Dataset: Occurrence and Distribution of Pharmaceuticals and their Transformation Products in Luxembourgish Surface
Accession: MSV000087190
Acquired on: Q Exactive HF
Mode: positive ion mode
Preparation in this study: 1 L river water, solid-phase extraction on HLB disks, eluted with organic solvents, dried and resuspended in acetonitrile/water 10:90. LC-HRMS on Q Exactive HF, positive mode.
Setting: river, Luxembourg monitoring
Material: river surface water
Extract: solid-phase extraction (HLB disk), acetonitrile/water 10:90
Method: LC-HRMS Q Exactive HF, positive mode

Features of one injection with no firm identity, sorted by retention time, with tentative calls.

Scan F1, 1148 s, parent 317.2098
81.0698 (8) (C6H9+)
95.0855 (10) (C7H11+)
107.0855 (6) (C8H11+)
109.1011 (8) (C8H13+)
111.0805 (4) (C7H11O+)
119.0856 (5) (C9H11+)
121.1012 (7) (C9H13+)
122.0811 (26)
123.1166 (5) (C9H15+)
133.1013 (5) (C10H13+)
135.1168 (5) (C10H15+)
145.1013 (4) (C11H13+)
147.1165 (5) (C11H15+)
149.1325 (4) (C11H17+)
159.1167 (6) (C12H15+)
173.1326 (5) (C13H17+)
187.1484 (4) (C14H19+)
197.1326 (5) (C15H17+)
215.1431 (4) (C15H19O+)
253.1946 (11) (C19H25+ (CH2O2 + H2O lost))
257.1894 (9) (C18H25O+ (C2H4O2 lost))
271.2052 (24) (C19H27O+ (CH2O2 lost))
285.1851 (7) (C19H25O2+ (CH4O lost))
299.1438 (4)
299.1630 (7)
299.1997 (28) (C20H27O2+ (H2O lost))
303.1951 (7) (C19H27O3+ (CH2 lost))
317.2096 (100) (C20H29O3+ (precursor))
Annotation: Best ion formula, uncertain: C20H29O3+.

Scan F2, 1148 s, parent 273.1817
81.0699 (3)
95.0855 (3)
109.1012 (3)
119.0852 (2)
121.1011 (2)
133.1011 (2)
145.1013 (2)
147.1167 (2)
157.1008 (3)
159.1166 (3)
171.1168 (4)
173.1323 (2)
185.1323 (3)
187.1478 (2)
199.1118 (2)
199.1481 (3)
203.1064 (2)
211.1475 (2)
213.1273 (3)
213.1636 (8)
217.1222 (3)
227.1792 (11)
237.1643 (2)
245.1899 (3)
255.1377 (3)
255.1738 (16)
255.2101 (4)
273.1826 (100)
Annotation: Best ion formula, uncertain: C16H26NaO2+.

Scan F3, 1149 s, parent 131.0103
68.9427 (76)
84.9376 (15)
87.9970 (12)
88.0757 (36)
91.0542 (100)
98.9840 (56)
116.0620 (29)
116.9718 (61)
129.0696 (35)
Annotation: Likely inorganic or metal-containing ion. A better scan would help confirm this.

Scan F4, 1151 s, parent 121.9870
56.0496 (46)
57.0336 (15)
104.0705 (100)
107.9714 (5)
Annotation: Likely inorganic or metal-containing ion. A better scan would help confirm this.

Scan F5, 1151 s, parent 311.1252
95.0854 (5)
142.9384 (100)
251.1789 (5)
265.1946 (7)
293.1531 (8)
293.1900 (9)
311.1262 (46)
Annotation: Best ion formula, uncertain: C19H19O4+. This spectrum alone may not be enough to confirm it.

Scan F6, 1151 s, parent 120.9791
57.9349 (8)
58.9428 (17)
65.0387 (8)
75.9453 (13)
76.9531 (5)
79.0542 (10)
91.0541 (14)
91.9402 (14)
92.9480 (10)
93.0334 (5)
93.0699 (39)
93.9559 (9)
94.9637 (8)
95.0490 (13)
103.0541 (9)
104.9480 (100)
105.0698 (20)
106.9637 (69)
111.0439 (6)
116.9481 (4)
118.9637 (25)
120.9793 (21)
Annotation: Likely inorganic or metal-containing ion.

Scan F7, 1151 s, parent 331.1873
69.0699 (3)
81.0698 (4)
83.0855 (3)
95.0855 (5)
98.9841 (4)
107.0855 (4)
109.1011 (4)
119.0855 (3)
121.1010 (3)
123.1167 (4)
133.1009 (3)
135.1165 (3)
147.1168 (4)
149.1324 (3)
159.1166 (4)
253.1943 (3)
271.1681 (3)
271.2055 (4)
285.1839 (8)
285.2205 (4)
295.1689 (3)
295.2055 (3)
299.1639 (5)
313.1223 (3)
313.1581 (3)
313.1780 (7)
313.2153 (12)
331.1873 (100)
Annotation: Losses from the precursor: H2O to 313.1780. By mass alone: 159.1166 C12H15+, 149.1324 C11H17+, 147.1168 C11H15+, 135.1165 C10H15+, 133.1009 C10H13+, 123.1167 C9H15+, 121.1010 C9H13+, 119.0855 C9H11+, 109.1011 C8H13+, 107.0855 C8H11+, 95.0855 C7H11+, 83.0855 C6H11+, 81.0698 C6H9+, 69.0699 C5H9+. Formula: undetermined. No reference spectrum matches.

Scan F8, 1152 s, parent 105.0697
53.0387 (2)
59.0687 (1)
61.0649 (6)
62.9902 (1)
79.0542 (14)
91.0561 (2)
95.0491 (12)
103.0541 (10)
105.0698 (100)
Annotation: Composition C8H9+; not identified further. A better scan would help confirm this.

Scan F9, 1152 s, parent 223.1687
57.0700 (11) (C4H9+)
81.0698 (17) (C6H9+)
83.0855 (13) (C6H11+)
93.0699 (13) (C7H9+)
95.0854 (26) (C7H11+)
98.0601 (13)
107.0854 (19) (C8H11+)
109.1012 (16) (C8H13+)
121.1011 (26) (C9H13+)
123.1170 (14) (C9H15+)
126.0910 (18)
135.1169 (14) (C10H15+ (C4H8O2 lost))
147.1167 (9) (C11H15+ (C3H8O2 lost))
149.0232 (34)
149.0961 (9) (C10H13O+ (C4H10O lost))
149.1323 (19) (C11H17+ (C3H6O2 lost))
161.1326 (11) (C12H17+ (C2H6O2 lost))
163.1478 (52) (C12H19+ (C2H4O2 lost))
167.0852 (37)
177.1636 (97) (C13H21+ (CH2O2 lost))
181.1010 (28)
187.1477 (21) (C14H19+ (2 H2O lost))
195.0804 (28)
195.1156 (33)
205.1226 (12)
205.1584 (45) (C14H21O+ (H2O lost))
208.1248 (10)
223.1687 (100) (C14H23O2+ (precursor))
Annotation: Likely formula C14H22O2 ([M+H]+, ion C14H23O2+).

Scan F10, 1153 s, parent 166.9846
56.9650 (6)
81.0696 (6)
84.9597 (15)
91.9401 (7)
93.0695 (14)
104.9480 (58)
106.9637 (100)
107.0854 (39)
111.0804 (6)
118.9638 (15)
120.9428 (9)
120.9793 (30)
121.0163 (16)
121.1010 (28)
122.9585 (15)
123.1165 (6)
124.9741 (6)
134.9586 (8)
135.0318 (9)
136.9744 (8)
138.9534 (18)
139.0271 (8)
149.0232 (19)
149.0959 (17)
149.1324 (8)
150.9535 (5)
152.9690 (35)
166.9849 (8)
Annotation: Likely inorganic or metal-containing ion.

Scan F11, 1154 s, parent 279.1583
57.0700 (9) (C4H9+)
149.0232 (100) (C8H5O3+)
223.0750 (7)
261.1845 (4)
Annotation: Likely formula C16H22O4 ([M+H]+, ion C16H23O4+). Class: Benzene and substituted derivatives.
Candidates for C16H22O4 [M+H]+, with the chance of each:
Dibutyl phthalate, CCCCOC(=O)c1ccccc1C(=O)OCCCC: 0.30
Diisobutyl phthalate, CC(C)COC(=O)c1ccccc1C(=O)OCC(C)C: 0.07
MEHP, CCCCC(CC)COC(=O)c1ccccc1C(=O)O: 0.05
not listed: 0.58

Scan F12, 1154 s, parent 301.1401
81.0698 (4) (C6H9+)
95.0855 (5) (C7H11+)
109.1011 (8) (C8H13+)
121.1012 (4) (C9H13+)
123.1166 (5) (C9H15+)
133.1010 (5) (C10H13+)
135.1166 (3) (C10H15+)
145.1010 (4) (C11H13+)
147.1166 (5) (C11H15+)
157.1007 (3) (C12H13+)
159.1167 (4) (C12H15+)
171.1165 (3) (C13H15+)
173.1324 (4) (C13H17+)
185.1323 (5) (C14H17+)
199.1480 (4) (C15H19+)
213.1634 (4)
227.1788 (4)
241.1582 (4)
241.1948 (5)
245.0778 (4) (C12H14NaO4+ (C4H8 lost))
245.1537 (3)
255.1738 (8)
255.2103 (10)
269.1526 (5)
283.1681 (14)
283.2054 (9)
287.1632 (12)
301.1401 (100) (C16H22NaO4+ (precursor))
Annotation: Best ion formula, uncertain: C16H22NaO4+. A better scan would help confirm this.
Candidates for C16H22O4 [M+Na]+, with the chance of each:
Dibutyl phthalate, CCCCOC(=O)c1ccccc1C(=O)OCCCC: 0.28
Di-tert-butyl phthalate, CC(C)(C)OC(=O)c1ccccc1C(=O)OC(C)(C)C: 0.06
Diisobutyl phthalate, CC(C)COC(=O)c1ccccc1C(=O)OCC(C)C: 0.06
not listed: 0.60

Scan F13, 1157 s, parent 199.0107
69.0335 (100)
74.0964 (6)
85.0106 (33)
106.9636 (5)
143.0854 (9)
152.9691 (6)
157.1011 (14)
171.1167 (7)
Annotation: Probably not a sample metabolite as such: nickel adduct ion, NiC4H13O5+. A better scan would help confirm this.

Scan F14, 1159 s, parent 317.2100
81.0698 (7) (C6H9+)
95.0855 (7) (C7H11+)
109.1010 (7) (C8H13+)
119.0855 (4) (C9H11+)
121.1010 (5) (C9H13+)
122.0810 (26)
123.1167 (6) (C9H15+)
133.1011 (4) (C10H13+)
135.1166 (7) (C10H15+)
145.1010 (4) (C11H13+)
147.1166 (4) (C11H15+)
161.0961 (4) (C11H13O+)
161.1321 (4) (C12H17+)
221.1172 (7) (C13H17O3+ (C7H12 lost))
235.1324 (5) (C14H19O3+ (C6H10 lost))
243.1742 (4) (C17H23O+ (C3H6O2 lost))
253.1952 (6) (C19H25+ (CH2O2 + H2O lost))
257.1532 (5) (C17H21O2+ (C3H8O lost))
257.1895 (6) (C18H25O+ (C2H4O2 lost))
271.1686 (5) (C18H23O2+ (C2H6O lost))
271.2050 (21) (C19H27O+ (CH2O2 lost))
281.1891 (4) (C20H25O+ (2 H2O lost))
285.1843 (9) (C19H25O2+ (CH4O lost))
299.1627 (7)
299.1997 (30) (C20H27O2+ (H2O lost))
299.2367 (4)
303.1945 (5) (C19H27O3+ (CH2 lost))
317.2088 (100) (C20H29O3+ (precursor))
Annotation: Best ion formula, uncertain: C20H29O3+.
Candidates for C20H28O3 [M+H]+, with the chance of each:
CC(C)(O)c1ccc2c(c1)CCC1C(C)(C(=O)O)CCCC21C: 0.21
12-hydroxy-kaura-9(11),16-dien-18-oic acid, C=C1CC23CCC4C(C)(C(=O)O)CCCC4(C)C2=CC(O)C1C3: 0.12
CC1(C(=O)O)CCCC2(C)C3=CCC4CC3(C=C4CO)CCC12: 0.03
not listed: 0.64

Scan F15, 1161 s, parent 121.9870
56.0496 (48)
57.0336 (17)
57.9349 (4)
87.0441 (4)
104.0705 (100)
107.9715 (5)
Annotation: Likely inorganic or metal-containing ion. A better scan would help confirm this.

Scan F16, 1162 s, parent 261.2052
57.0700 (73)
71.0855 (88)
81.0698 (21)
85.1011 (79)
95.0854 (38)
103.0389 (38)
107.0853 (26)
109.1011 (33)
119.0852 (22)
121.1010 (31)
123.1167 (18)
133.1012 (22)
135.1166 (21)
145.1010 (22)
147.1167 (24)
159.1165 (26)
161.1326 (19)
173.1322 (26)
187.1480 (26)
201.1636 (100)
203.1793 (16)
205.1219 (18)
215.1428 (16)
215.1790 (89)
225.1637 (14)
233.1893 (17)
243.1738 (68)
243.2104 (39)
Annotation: By mass alone: 103.0389 C4H7O3+, 85.1011 C6H13+, 71.0855 C5H11+, 57.0700 C4H9+. Formula: undetermined. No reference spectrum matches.

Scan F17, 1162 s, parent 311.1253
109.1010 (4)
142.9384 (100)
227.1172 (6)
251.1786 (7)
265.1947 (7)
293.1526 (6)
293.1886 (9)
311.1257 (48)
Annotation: Best ion formula, uncertain: C14H19N2O6+. This spectrum alone may not be enough to confirm it.

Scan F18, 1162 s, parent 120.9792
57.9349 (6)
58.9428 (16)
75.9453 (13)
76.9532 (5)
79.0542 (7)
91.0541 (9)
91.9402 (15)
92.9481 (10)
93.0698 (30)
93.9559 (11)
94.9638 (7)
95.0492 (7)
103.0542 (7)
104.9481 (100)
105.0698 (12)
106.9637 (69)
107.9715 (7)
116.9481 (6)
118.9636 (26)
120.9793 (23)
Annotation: Likely inorganic or metal-containing ion.

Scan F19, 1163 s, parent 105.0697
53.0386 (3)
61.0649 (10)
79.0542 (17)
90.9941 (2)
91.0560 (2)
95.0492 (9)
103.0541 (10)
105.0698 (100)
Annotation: Composition C8H9+; not identified further.
